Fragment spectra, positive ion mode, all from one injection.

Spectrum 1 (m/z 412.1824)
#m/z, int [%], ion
86.0943, 5, 
126.0545, 28, C6H8NO2+
127.0561, 7, 
138.0529, 12, 
144.0661, 23, 
168.0662, 4, 
186.0757, 31, C8H12NO4+
187.1094, 6, 
204.0879, 88, 
205.0866, 6, 
250.1283, 100, C10H20NO6+
251.1327, 11, 
265.1175, 4, 
366.1434, 7, 
412.1802, 6, C16H30NO11+ precursor
Interpretation: Ion C16H30NO11+, likely [M+H]+ of C16H29NO11; structure open. A better scan would help confirm this. Elutes at 96 s.
Structure candidates for C16H29NO11 [M+H]+, most likely first: 10% CCOC1OC(CO)C(O)C(OC2OC(CO)C(O)C(O)C2O)C1NC(C)=O (in silico) | 6% CCOC1OC(CO)C(O)C(OC2OC(CO)C(O)C(O)C2NC(C)=O)C1O | 84% other

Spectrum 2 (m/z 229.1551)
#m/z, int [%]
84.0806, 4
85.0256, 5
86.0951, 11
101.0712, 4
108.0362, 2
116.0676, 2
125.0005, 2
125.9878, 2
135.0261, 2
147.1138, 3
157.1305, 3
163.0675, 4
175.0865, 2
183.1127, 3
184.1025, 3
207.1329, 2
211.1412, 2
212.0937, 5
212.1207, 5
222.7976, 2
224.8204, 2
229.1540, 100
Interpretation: Best ion formula, uncertain: C11H21N2O3+. Possibly formed in the source. Elutes at 97 s.

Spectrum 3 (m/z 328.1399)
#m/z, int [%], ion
86.0940, 8, 
116.0699, 31, C5H10NO2+
120.0801, 10, C8H10N+
129.1025, 9, 
130.0669, 7, 
132.0805, 16, C9H10N+
143.0586, 6, 
178.0851, 7, C10H12NO2+
215.1026, 9, 
215.1356, 18, 
231.1006, 6, C14H15O3+
244.0973, 7, C14H14NO3+
246.1109, 11, C14H16NO3+
253.1207, 6, 
264.1249, 22, 
265.1346, 7, 
292.1192, 21, 
295.1356, 6, 
310.1280, 100, C15H20NO6+
311.1353, 22, C15H21NO6+•
326.1800, 9, 
328.1387, 20, C15H22NO7+ precursor
Interpretation: Ion C15H22NO7+, likely [M+H]+ of C15H21NO7; structure open. Elutes at 98 s.

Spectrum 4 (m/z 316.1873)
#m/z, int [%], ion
84.0429, 12, 
84.0783, 11, 
86.0940, 24, 
116.0703, 13, C5H10NO2+
118.0835, 10, 
129.1014, 14, C6H13N2O+
143.1152, 17, 
148.0593, 18, C5H10NO4+
152.0574, 14, C7H8N2O2+•
158.0885, 9, 
171.1112, 10, C8H15N2O2+
186.0867, 11, C7H12N3O3+
197.1269, 10, C10H17N2O2+
199.1077, 10, C9H15N2O3+
200.1362, 12, 
201.1244, 18, C12H15N3+•
215.1391, 51, C10H19N2O3+
216.1378, 10, 
217.1167, 26, C9H17N2O4+
228.1360, 10, 
314.1839, 60, 
316.1869, 100, C14H26N3O5+ precursor
Interpretation: Best ion formula, uncertain: C14H26N3O5+. Elutes at 99 s.

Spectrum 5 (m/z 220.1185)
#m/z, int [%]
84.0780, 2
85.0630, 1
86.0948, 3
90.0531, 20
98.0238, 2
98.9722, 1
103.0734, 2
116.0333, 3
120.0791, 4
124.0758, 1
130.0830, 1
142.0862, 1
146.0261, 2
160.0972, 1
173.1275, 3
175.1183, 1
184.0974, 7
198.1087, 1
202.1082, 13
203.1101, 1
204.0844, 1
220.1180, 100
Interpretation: The ion is C9H18NO5+. A better scan would help confirm this. Elutes at 100 s.

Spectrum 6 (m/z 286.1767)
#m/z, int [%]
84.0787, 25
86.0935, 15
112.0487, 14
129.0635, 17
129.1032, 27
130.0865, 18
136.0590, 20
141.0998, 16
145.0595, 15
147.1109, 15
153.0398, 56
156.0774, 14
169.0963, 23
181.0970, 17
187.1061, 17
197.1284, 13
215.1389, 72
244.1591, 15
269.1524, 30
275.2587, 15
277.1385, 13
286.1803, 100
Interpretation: Low-mass fragments fit 145.0595 C5H9N2O3+, 130.0865 C6H12NO2+. No confident formula. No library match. Elutes at 96 s.

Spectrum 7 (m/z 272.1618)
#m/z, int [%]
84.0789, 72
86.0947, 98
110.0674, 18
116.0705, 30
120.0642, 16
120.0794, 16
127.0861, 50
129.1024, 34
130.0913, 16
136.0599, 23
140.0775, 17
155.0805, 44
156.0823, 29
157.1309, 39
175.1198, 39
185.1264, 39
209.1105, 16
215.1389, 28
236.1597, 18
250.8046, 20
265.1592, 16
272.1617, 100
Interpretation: Low-mass fragments fit 129.1024 C6H13N2O+, 116.0705 C5H10NO2+. No confident formula. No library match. Elutes at 97 s.

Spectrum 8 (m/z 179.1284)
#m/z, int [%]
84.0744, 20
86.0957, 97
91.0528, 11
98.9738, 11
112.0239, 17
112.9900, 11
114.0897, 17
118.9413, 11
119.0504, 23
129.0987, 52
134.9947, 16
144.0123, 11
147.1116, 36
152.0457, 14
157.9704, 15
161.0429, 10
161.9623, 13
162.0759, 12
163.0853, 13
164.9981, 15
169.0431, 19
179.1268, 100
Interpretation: Low-mass fragments fit 86.0957 C5H12N+. Possible markers: 86.0957 (leucine or isoleucine immonium). No confident formula. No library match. Elutes at 96 s.

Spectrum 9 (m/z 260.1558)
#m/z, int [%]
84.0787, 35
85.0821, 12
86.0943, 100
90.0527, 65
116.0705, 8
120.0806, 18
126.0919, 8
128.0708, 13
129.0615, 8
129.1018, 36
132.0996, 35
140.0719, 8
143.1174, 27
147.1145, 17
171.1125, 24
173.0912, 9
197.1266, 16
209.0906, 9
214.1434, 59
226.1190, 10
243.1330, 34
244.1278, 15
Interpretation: No confident formula. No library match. Elutes at 100 s.

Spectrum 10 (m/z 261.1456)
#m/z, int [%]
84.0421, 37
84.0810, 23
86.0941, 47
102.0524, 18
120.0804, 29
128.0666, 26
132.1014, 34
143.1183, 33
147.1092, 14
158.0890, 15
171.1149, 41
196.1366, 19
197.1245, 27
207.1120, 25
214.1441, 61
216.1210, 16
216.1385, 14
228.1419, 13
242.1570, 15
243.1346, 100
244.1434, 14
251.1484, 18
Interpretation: The ion is C11H21N2O5+. A better scan would help confirm this. Elutes at 96 s.

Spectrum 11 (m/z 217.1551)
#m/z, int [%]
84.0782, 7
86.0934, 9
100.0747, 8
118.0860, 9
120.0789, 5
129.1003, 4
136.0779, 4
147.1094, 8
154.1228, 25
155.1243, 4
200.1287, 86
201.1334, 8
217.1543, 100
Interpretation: The ion is C10H21N2O3+. A better scan would help confirm this. Elutes at 97 s.

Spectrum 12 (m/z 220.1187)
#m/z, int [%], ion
84.0798, 3, C5H10N+
85.0632, 1, 
86.0949, 1, 
88.0370, 1, 
90.0529, 11, 
91.0556, 1, 
103.0764, 1, 
113.0558, 1, 
116.0350, 2, 
120.0608, 1, 
120.0809, 3, C8H10N+
124.0729, 1, 
129.1016, 1, 
132.1015, 2, C6H14NO2+
146.0272, 2, 
173.1296, 4, 
175.1210, 3, 
184.0956, 7, C9H14NO3+
185.1016, 2, 
202.1078, 20, C9H16NO4+
203.1117, 3, 
220.1186, 100, C9H18NO5+ precursor
Interpretation: Likely pantothenic acid, CC(C)(CO)C(O)C(=O)NCCC(=O)O (C9H17NO5, [M+H]+). A better scan would help confirm this. Elutes at 99 s.
Structure candidates for C9H17NO5 [M+H]+, most likely first: 74% pantothenic acid, CC(C)(CO)C(O)C(=O)NCCC(=O)O | 4% 3-[(3,5-dihydroxy-3-methylpentanoyl)amino]propanoic acid, CC(O)(CCO)CC(=O)NCCC(=O)O | 22% other

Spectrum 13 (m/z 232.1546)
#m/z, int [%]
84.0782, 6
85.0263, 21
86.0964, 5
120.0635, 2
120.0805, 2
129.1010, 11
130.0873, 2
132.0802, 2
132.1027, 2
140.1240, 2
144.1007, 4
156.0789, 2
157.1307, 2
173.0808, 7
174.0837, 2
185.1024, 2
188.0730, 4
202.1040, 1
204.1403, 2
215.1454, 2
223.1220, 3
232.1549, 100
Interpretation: Best ion formula, uncertain: C11H22NO4+. Elutes at 100 s.

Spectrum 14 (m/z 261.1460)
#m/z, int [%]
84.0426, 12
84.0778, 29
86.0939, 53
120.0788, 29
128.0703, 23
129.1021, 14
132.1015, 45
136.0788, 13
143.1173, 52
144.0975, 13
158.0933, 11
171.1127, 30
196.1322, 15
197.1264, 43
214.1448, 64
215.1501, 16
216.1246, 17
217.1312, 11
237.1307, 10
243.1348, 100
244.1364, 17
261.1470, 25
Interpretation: The ion is C11H21N2O5+. A better scan would help confirm this. Elutes at 97 s.

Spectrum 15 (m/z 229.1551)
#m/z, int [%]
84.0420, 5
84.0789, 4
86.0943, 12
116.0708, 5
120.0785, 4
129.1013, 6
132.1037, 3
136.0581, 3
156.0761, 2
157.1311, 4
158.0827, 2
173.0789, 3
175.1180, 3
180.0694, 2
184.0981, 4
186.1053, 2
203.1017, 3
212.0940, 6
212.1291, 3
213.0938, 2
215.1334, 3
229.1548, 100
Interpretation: The ion is C11H21N2O3+. A better scan would help confirm this. Elutes at 98 s.

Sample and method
Sample origin: Mus musculus
MS platform: maXis
Preparation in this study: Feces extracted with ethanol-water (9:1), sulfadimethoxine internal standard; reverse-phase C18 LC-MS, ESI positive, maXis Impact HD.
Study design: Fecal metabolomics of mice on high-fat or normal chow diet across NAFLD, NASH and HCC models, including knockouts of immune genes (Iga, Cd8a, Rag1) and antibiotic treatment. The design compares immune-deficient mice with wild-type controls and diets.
Time: 6 months
Extract: ethanol-water (9:1)
Method: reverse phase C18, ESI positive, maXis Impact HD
Material: feces
Genotype: Cd8a knockout
Antibiotics: none
Treatment: high-fat diet
Strain: C57Bl/6
Health: NASH, obesity, CD8KO
Title: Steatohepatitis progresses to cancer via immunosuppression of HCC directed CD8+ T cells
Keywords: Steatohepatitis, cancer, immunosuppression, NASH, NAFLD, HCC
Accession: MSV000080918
